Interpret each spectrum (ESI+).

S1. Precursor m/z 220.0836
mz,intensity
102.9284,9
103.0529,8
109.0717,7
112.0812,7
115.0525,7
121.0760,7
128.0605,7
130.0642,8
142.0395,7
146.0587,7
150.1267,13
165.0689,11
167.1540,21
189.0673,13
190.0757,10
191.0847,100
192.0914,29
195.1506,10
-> No formula scored well. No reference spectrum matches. tR 120 s.

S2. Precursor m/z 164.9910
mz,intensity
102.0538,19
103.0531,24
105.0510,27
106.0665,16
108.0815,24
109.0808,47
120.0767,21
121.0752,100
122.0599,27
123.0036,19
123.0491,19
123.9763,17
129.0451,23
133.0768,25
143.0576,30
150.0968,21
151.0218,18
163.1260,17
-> No formula scored well. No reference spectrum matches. tR 104 s.

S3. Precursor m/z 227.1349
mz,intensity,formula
96.0448,20,C5H6NO+
96.0796,15,C6H10N+
97.9902,22,
98.0604,15,C5H8NO+
98.0959,16,C6H12N+
103.0538,17,C8H7+
112.0746,27,C6H10NO+
114.0543,100,C5H8NO2+
114.0905,48,C6H12NO+
115.0563,17,
120.0810,44,C8H10N+
125.0704,33,C6H9N2O+
135.0264,30,
136.1104,16,C9H14N+
154.1223,35,C9H16NO+
181.0965,14,C9H13N2O2+
181.1324,26,C10H17N2O+
209.1290,26,C11H17N2O2+
-> Ion C11H19N2O3+, likely [M+H]+ of C11H18N2O3; structure open. This scan alone may not settle the call. (p = 0.70). tR 249 s.

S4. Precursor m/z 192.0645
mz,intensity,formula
98.0591,34,
102.0539,9,
104.0517,30,
107.0479,5,C7H7O+
115.0533,7,C9H7+
116.0482,45,C8H6N+
117.0532,8,
121.0749,6,
130.0650,10,C9H8N+
133.0318,10,
135.0909,6,
144.0438,100,C9H6NO+
145.0479,7,
162.0551,27,C9H8NO2+
163.0576,11,
163.0865,21,
164.1061,14,
189.0691,7,
-> Ion C10H10NO3+, likely [M+H]+ of C10H9NO3; structure open. (p = 0.85). tR 116 s.

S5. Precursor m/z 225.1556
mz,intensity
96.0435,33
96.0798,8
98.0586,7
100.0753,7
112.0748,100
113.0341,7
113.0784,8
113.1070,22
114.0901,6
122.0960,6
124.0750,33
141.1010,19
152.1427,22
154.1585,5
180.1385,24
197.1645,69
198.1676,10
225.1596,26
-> By mass alone: 113.1070 C6H13N2+. Candidate ion formulas, none certain: C12H21N2O2+ 0.09. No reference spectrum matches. tR 238 s.

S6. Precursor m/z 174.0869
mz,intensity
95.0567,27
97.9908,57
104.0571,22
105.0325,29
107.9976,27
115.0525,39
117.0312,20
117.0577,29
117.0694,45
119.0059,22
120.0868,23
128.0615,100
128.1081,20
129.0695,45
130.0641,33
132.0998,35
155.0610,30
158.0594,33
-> No formula scored well. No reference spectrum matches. tR 257 s.

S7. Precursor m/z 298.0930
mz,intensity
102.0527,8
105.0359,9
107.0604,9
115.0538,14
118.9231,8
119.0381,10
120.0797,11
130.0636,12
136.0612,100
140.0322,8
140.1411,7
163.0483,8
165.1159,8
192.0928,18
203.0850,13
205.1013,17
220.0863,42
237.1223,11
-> By mass alone: 140.1411 C9H18N+, 102.0527 C4H8NO2+. No formula scored well. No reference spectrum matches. tR 106 s.

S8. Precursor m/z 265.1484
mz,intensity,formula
95.0592,16,
98.0824,6,
103.0528,23,
120.0518,11,
120.0797,100,C8H10N+
121.0752,7,C7H9N2+
130.0075,10,
130.0642,7,C9H8N+
131.9729,14,
135.0901,7,
141.9693,7,
151.0858,6,C8H11N2O+
162.0665,8,
162.0913,6,C10H12NO+
166.0976,10,
191.0854,18,
192.0925,18,
220.0866,6,
-> Ion C12H22N2NaO3+, likely [M+Na]+ of C12H22N2O3; structure open. This ion alone may not settle the call. (p = 0.75). tR 244 s.

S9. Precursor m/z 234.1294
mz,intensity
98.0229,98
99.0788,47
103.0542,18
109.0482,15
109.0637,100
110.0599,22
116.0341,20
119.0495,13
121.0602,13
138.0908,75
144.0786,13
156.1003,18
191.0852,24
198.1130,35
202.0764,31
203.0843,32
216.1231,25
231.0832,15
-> Candidate ion formulas, none certain: C10H20NO5+ 0.27. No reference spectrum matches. tR 120 s.

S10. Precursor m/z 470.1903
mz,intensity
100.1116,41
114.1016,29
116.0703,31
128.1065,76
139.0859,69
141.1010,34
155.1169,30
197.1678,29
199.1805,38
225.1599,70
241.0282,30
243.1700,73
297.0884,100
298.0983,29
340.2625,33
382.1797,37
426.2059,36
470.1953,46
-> By mass alone: 116.0703 C5H10NO2+, 100.1116 C6H14N+. No formula scored well. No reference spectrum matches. tR 240 s.

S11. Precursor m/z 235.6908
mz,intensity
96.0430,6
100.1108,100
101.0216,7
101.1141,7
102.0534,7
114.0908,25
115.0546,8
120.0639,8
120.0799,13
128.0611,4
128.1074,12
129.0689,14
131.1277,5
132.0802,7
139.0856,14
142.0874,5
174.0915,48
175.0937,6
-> No formula scored well. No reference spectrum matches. tR 246 s.

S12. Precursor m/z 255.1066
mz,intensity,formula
96.0796,41,
98.0588,23,
114.0542,13,C5H8NO2+
114.0904,28,C6H12NO+
128.1066,100,C7H14NO+
129.0692,12,C10H9+
129.1085,12,
132.1016,93,
133.1053,8,
139.0856,10,C7H11N2O+
140.0716,12,C7H10NO2+
141.1017,10,C7H13N2O+
147.0913,26,C9H11N2+
156.1008,10,C8H14NO2+
161.1070,19,C10H13N2+
174.1125,10,
207.1116,12,
235.1089,14,
-> Ion formula probably C13H16N2NaO2+. This ion alone may not settle the call. (p = 0.60). tR 252 s.

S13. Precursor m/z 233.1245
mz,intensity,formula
96.0431,10,C5H6NO+
97.9903,6,
100.0753,6,C5H10NO+
100.1110,84,
101.0219,8,
101.1136,6,
114.0910,11,C6H12NO+
114.1001,9,
115.0533,8,C9H7+
128.1064,37,C7H14NO+
129.0700,19,C10H9+
129.1100,5,
132.0806,8,C9H10N+
146.0964,5,C10H12N+
156.1005,5,C8H14NO2+
157.0638,5,C11H9O+
174.0917,100,C11H12NO+
175.0947,14,
-> Ion formula probably C13H17N2O2+. This scan alone may not settle the call. (p = 0.77). tR 250 s.

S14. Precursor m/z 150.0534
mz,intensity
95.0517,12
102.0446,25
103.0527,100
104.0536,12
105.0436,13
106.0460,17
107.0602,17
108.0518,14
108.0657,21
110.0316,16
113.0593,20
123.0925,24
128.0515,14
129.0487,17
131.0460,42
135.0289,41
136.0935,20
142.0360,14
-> Ion formula probably C8H8NO2+. Some main peaks are unassigned, so the spectrum may be mixed. tR 116 s.

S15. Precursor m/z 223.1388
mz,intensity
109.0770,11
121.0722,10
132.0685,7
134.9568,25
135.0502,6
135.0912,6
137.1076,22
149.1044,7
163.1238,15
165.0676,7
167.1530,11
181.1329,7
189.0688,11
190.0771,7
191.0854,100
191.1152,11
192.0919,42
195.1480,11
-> No formula scored well. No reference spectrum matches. tR 179 s.

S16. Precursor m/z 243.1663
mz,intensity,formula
96.0434,18,C5H6NO+
96.0799,6,C6H10N+
98.0588,5,C5H8NO+
100.0748,5,C5H10NO+
102.0905,11,C5H12NO+
112.0748,100,C6H10NO+
113.0338,7,C4H5N2O2+
113.0783,6,
113.1065,29,C6H13N2+
124.0752,28,C7H10NO+
141.1018,32,C7H13N2O+
152.1429,21,C10H18N+
154.1585,5,C10H20N+
180.1381,24,C11H18NO+
197.1647,100,C11H21N2O+
198.1679,12,
225.1596,50,C12H21N2O2+
226.1628,5,
-> Ion C12H23N2O3+, likely [M+H]+ of C12H22N2O3; structure open. (p = 0.83). tR 243 s.

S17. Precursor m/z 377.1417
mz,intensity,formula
107.0487,13,C7H7O+
112.0847,13,C5H10N3+
116.0689,16,C5H10NO2+
122.0256,32,
128.1062,45,C7H14NO+
129.1015,12,C6H13N2O+
130.0638,12,C9H8N+
132.1013,56,C6H14NO2+
134.0253,62,
153.1387,18,C9H17N2+
174.1129,15,C8H16NO3+
181.1338,18,C10H17N2O+
186.0696,14,C3H12N3O6+
209.1279,100,C11H17N2O2+
243.0863,27,
303.1010,13,
331.1295,20,
375.1564,18,
-> Tentatively Riboflavin, Cc1cc2nc3c(=O)[nH]c(=O)nc-3n(CC(O)C(O)C(O)CO)c2cc1C (C17H20N4O6, [M+H]+). This scan alone may not settle the call. (p = 0.69). tR 251 s.
Ranked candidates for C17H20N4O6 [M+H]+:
  Riboflavin, Cc1cc2nc3c(=O)[nH]c(=O)nc-3n(CC(O)C(O)C(O)CO)c2cc1C (0.69)
  Cc1cc2nc(-c3nnco3)c(=O)n(CC(O)C(O)C(O)CO)c2cc1C (0.06)
  Cc1cc2nc3[nH]c(=O)n(CC(O)C(O)C(O)CO)c(=O)c3nc2cc1C (0.05)
  Cc1cccc2c1nc1c(=O)n(C)c(=O)nc-1n2CC(O)C(O)C(O)CO (0.04)
  something else (0.16)

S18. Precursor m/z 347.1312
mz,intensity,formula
128.1063,100,C7H14NO+
129.1097,8,
132.1013,38,C6H14NO2+
156.1015,11,C8H14NO2+
174.1124,20,
-> Ion formula probably C16H19N4O5+. This scan alone may not settle the call. (p = 0.73). tR 236 s.
Ranked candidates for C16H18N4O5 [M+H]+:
  CC1OC(c2cccc(O)c2O)=NC1C(=O)N(O)CCc1c[nH]cn1 (0.19)
  OPV, CC1ON(CCc2cnc[nH]2)C(=O)C1NC(=O)c1cccc(O)c1O (0.14)
  something else (0.67)

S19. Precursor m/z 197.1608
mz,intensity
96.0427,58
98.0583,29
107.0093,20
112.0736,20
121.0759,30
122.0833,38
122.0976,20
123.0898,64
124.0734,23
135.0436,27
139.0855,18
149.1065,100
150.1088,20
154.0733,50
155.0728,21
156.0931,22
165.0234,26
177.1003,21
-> No formula scored well. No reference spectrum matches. tR 244 s.

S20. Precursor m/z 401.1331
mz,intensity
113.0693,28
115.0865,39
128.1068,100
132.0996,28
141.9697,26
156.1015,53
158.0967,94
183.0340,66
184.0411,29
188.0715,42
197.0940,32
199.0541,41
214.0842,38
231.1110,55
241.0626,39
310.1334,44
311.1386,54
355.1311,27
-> Losses from the precursor: CH2O2 to 355.1311. By mass alone: 115.0865 C5H11N2O+. Candidate ion formulas, none certain: C17H25N2O7S+ 0.18. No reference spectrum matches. tR 234 s.

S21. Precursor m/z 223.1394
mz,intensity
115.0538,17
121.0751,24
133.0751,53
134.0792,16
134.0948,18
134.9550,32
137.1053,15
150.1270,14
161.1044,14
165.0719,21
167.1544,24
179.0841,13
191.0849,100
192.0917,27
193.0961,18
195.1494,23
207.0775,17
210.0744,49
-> By mass alone: 167.1544 C10H19N2+. No formula scored well. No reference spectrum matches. tR 123 s.

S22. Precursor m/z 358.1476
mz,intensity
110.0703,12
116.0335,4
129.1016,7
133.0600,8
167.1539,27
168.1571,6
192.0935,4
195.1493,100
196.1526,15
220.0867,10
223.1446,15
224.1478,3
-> By mass alone: 167.1539 C10H19N2+. Candidate ion formulas, none certain: C17H20N5O4+ 0.11. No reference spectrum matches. tR 204 s.

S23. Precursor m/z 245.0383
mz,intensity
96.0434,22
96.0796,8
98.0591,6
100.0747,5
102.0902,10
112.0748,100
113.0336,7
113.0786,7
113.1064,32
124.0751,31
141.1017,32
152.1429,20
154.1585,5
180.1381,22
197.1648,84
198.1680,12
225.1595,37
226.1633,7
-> No formula scored well. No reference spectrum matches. tR 236 s.

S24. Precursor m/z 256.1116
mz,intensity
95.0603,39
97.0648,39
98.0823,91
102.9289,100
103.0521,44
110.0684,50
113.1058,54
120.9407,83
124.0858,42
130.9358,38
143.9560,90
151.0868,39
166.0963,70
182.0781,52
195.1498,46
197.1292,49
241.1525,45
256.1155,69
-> By mass alone: 113.1058 C6H13N2+, 95.0603 C5H7N2+. No formula scored well. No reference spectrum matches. tR 114 s.

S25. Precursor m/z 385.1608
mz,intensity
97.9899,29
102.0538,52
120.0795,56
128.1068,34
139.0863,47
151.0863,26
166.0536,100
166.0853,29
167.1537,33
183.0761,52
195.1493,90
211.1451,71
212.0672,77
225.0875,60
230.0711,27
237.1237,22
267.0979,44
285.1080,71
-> By mass alone: 102.0538 C4H8NO2+. No formula scored well. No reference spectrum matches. tR 235 s.

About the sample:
Organism: Photorhabdus or Xenorhabdus
Acquired on: impact
Preparation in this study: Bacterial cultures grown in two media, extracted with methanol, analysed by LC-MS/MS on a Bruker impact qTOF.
Material: bacterial culture extract
Method: Bruker impact qTOF LC-MS/MS
Extract: methanol
Project: PhotoXeno Thai screen
Tags: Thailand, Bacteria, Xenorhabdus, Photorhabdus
